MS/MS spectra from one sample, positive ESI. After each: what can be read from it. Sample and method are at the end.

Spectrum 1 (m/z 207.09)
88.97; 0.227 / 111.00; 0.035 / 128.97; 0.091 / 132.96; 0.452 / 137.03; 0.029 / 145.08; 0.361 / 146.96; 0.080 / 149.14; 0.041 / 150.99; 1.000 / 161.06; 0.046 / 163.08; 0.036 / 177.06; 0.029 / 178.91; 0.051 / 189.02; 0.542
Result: Ion formula C8H15O6+; adduct and structure open. A better scan would help confirm this. The spectrum may be mixed. Retention time: 362 s. Collision energy 35.

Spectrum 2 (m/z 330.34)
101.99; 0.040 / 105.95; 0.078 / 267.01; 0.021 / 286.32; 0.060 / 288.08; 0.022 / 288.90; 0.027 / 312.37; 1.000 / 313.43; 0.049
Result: Tentative composition C20H44NO2+. The call may need more than this one scan. Retention time: 365 s. Collision energy 35.

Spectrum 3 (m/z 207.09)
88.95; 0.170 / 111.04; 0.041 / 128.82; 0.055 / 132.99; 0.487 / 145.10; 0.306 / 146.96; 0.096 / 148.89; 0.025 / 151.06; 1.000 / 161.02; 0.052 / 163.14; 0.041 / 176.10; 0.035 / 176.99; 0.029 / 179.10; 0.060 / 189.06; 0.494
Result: Tentative composition C8H15O6+. The call may need more than this one scan. The spectrum may be mixed. Retention time: 366 s. Collision energy 35.

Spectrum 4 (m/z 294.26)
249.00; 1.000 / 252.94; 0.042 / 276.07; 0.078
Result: Tentative composition C15H36NO4+. The call may need more than this one scan. Retention time: 371 s. Collision energy 35.

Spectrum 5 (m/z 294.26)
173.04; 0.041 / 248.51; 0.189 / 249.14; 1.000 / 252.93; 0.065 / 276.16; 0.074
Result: Tentative composition C15H36NO4+. The call may need more than this one scan. Retention time: 373 s. Collision energy 35.

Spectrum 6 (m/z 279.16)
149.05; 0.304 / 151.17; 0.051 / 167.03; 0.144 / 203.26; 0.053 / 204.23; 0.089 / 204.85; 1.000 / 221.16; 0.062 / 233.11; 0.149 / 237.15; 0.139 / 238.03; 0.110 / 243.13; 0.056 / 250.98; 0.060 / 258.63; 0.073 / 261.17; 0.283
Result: Tentative composition C16H23O4+. The call may need more than this one scan. Retention time: 373 s. Collision energy 35.

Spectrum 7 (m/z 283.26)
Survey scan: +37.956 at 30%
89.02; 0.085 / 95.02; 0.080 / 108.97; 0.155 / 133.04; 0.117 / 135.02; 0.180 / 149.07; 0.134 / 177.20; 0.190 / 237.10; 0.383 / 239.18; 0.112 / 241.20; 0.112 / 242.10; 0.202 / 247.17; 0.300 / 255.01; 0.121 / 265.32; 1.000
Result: Ion formula C18H35O2+; adduct and structure open. A better scan would help confirm this. Retention time: 378 s. Collision energy 35.

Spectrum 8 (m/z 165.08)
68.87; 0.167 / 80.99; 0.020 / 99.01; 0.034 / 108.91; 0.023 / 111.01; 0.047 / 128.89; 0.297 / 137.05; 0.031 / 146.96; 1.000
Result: Tentative composition C6H13O5+. The call may need more than this one scan. Retention time: 378 s. Collision energy 35.

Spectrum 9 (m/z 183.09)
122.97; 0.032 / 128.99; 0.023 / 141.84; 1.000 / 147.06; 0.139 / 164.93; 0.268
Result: Tentative composition C6H15O6+. The call may need more than this one scan. The spectrum may be mixed. Retention time: 380 s. Collision energy 35.

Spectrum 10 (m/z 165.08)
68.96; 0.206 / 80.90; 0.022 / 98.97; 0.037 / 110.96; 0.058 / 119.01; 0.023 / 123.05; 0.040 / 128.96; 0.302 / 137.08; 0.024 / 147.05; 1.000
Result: Tentative composition C6H13O5+. The call may need more than this one scan. Retention time: 381 s. Collision energy 35.

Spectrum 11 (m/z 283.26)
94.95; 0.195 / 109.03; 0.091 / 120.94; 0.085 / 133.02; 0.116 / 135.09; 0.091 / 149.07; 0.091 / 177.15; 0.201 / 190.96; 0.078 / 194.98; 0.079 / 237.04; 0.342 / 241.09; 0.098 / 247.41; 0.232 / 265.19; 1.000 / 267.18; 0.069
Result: Ion formula C18H35O2+; adduct and structure open. A better scan would help confirm this. The spectrum may be mixed. Retention time: 381 s. Collision energy 35.

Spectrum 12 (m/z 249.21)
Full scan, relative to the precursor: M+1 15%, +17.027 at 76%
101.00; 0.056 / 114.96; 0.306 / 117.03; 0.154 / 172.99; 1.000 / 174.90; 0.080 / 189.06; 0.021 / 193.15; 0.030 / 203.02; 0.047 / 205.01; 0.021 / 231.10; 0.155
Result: Ion formula C13H29O4+; adduct and structure open. A better scan would help confirm this. Retention time: 384 s. Collision energy 35.

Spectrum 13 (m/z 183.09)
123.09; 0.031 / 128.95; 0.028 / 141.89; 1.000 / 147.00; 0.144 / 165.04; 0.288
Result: Tentative composition C6H15O6+. The call may need more than this one scan. The spectrum may be mixed. Retention time: 385 s. Collision energy 35.

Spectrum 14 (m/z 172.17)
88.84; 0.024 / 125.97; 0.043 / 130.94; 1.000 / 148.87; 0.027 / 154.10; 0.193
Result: Tentative composition C10H22NO+. A better scan would help confirm this. Retention time: 385 s. Collision energy 35.

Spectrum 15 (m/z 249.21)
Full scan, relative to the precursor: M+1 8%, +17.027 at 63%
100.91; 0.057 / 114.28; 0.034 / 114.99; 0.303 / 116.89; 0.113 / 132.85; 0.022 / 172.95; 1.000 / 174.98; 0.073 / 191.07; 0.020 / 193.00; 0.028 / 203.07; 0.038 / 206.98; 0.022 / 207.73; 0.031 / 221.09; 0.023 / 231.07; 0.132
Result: Ion formula C13H29O4+; adduct and structure open. A better scan would help confirm this. Retention time: 386 s. Collision energy 35.

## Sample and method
Listed for the study as a whole: Petroselinum crispum, blank sample
Instrument: LTQ-FT (Thermo Fisher Scientific)
Sample: treatment: greenhouse grown, 15N labeled; tissue: shoot; cultivar: Paramount; organism: Petroselinum crispum
Project: LC-MS analysis of parsley
